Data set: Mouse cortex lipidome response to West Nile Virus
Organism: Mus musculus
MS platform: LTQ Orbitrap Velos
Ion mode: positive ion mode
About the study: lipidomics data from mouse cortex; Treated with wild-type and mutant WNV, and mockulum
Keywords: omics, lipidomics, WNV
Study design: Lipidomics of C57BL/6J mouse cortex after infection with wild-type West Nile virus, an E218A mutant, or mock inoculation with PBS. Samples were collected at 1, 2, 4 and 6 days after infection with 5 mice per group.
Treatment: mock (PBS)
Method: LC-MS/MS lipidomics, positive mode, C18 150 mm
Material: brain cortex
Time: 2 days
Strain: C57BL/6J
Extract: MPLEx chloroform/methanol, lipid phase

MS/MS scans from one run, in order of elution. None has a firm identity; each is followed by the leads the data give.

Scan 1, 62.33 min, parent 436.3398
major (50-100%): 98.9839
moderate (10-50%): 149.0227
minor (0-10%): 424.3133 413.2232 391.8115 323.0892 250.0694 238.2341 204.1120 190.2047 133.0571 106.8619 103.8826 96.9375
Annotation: Ion formula probably C26H46NO4+. Some main peaks are unassigned, so the spectrum may be mixed.

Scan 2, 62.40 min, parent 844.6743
major (50-100%): 184.0233 [C7H6NO5+]
minor (0-10%): 826.8456 788.4498 785.6566 784.7496 721.7264 661.6154 606.4295 524.5348
Annotation: Ion C48H95NO8P+, likely [M+H]+ of C48H94NO8P; structure open. This scan alone may not settle the call. (p = 0.75)

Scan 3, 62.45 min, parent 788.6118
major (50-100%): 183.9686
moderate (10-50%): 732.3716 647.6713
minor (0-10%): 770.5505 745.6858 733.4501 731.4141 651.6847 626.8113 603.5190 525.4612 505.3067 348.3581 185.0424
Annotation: Ion formula probably C44H87NO8P+. This scan alone may not settle the call. Some main peaks are unassigned, so the spectrum may be mixed.

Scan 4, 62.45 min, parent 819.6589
major (50-100%): 184.0727 [C5H15NO4P+]
moderate (10-50%): 185.0764
minor (0-10%): 124.9995
Annotation: Ion C45H92N2O8P+, likely [M+NH4]+ of C45H88NO8P; structure open. (p = 0.74)

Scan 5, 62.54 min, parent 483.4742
major (50-100%): 465.4663 [C31H61O2+ (H2O lost)]
moderate (10-50%): 467.5690 411.4444
minor (0-10%): 466.3512 449.2225 424.2620 421.3008 412.3774 301.3209 297.0977 287.2811 253.2143 227.0996 204.2247
Annotation: Ion formula probably C31H63O3+. (p = 0.76).
Ranked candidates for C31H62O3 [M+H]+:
  Methyl 30-hydroxytriacontanoate, COC(=O)CCCCCCCCCCCCCCCCCCCCCCCCCCCCCO (0.30)
  omega-hydroxyhentriacontanoic acid, O=C(O)CCCCCCCCCCCCCCCCCCCCCCCCCCCCCCO (0.03)
  other (0.67)

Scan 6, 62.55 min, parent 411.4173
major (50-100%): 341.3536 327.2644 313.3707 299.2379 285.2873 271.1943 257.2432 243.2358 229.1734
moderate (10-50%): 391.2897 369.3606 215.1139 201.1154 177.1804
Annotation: Ion formula probably C27H55O2+. This scan alone may not settle the call. Some main peaks are unassigned, so the spectrum may be mixed.

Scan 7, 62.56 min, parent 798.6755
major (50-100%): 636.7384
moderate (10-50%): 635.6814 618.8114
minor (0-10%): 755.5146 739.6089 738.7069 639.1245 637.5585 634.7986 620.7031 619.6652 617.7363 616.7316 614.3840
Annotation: The ion is C47H92NO8+. This scan alone may not settle the call. Some main peaks are unassigned, so the spectrum may be mixed.

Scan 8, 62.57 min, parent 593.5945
major (50-100%): 310.3100 [C20H40NO+]
moderate (10-50%): 327.3364 [C20H43N2O+] 311.3134 309.3263 [C20H41N2+]
minor (0-10%): 328.3400
Annotation: Likely CCCCCCCCCCCCCCCCCC(=O)NCCNC(=O)CCCCCCCCCCCCCCCCC or a close isomer (C38H76N2O2, [M+H]+). Class: Fatty Acyls. (p = 0.75).
Ranked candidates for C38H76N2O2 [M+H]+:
  CCCCCCCCCCCCCCCCCC(=O)NCCNC(=O)CCCCCCCCCCCCCCCCC (0.75)
  other (0.25)

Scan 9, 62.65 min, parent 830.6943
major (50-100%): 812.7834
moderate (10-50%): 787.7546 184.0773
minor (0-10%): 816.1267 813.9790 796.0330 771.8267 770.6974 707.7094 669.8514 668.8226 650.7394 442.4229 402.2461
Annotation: Ion formula probably C48H97NO7P+. Some main peaks are unassigned, so the spectrum may be mixed.

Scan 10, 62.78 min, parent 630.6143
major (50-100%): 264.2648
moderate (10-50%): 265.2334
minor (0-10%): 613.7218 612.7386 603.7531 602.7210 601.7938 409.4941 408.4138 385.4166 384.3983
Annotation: Ion formula probably C42H80NO2+.

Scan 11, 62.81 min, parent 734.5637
major (50-100%): 184.0288 [C8H9O3P+•]
minor (0-10%): 725.3114 715.8868 706.9010 686.5516 679.0565 675.7205 643.7554 625.4783 593.6982 551.4828 [C38H63O2+] 497.6526 319.2939 314.1174
Annotation: Ion formula probably C40H81NO8P+. Class: Glycerophospholipids. (p = 0.70)

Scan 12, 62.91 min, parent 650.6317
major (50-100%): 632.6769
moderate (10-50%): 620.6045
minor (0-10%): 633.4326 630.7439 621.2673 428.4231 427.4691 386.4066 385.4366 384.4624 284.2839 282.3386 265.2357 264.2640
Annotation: Likely inorganic or metal-containing ion. This scan alone may not settle the call. (p = 0.78)

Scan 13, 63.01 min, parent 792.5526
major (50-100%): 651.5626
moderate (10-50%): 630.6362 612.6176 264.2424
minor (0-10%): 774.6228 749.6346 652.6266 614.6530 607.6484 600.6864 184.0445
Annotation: The ion is C45H79NO8P+. Class: Glycerophospholipids. This scan alone may not settle the call. (p = 0.97)

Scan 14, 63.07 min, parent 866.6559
major (50-100%): 683.5924 [C43H80NaO4+] 146.9813 [C2H5NaO4P+]
moderate (10-50%): 866.6556 [C48H94NNaO8P+ precursor] 807.5846 [C45H85NaO8P+ (C3H9N lost)] 661.6106 184.0727
minor (0-10%): 725.4855 525.3322 467.2517 [C23H41NaO6P+] 265.2514 207.9975 109.1008 97.1010 95.0853
Annotation: Likely the lipid PC 40:1 (C48H94NO8P, [M+Na]+). This scan alone may not settle the call. (p = 0.71)

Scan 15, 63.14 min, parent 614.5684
major (50-100%): 264.2677 [C18H34N+]
minor (0-10%): 557.6888 519.7156 445.9902 292.2971 287.1719 282.2219 274.7783 235.2132 233.9911 134.0629 127.9918 121.1347 106.8651
Annotation: Ion formula probably C37H76NO5+. (p = 0.55)
